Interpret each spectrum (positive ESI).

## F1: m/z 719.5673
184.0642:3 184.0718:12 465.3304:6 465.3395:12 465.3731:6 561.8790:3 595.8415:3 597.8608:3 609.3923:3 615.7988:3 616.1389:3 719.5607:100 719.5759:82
Best ion formula, uncertain: C39H80N2O7P+. A better scan would help confirm this. It comes off at 421 s.

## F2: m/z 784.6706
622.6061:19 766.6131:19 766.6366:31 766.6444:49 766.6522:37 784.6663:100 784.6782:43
Best ion formula, uncertain: C46H90NO8+. It comes off at 852 s.

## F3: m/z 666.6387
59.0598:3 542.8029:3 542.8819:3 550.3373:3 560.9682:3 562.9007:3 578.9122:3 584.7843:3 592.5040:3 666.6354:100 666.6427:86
Reads as inorganic or metal-containing ion. It comes off at 817 s.

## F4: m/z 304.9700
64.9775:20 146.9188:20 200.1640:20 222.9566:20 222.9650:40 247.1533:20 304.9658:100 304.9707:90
Reads as inorganic or metal-containing ion. It comes off at 46 s.

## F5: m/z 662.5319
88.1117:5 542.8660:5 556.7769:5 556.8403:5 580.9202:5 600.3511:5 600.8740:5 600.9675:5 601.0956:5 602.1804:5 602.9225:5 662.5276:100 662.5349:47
Reads as inorganic or metal-containing ion. It comes off at 408 s.

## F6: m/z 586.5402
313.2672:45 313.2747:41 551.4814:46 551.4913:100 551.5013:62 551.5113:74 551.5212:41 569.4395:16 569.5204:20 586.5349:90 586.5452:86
Best ion formula, uncertain: C35H72NO5+. A better scan would help confirm this. It comes off at 824 s.

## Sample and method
Sample origin: Homo sapiens
Preparation in this study: Plasma lipid extraction; UPLC (ACQUITY H-Class) coupled to TripleTOF 5600 mass spectrometer.
This injection: material: plasma; clinical group: cervical intraepithelial neoplasia grade 2/3
Data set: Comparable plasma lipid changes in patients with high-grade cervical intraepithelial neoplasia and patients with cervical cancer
Keywords: Cervical cancer, Lipid metabolism
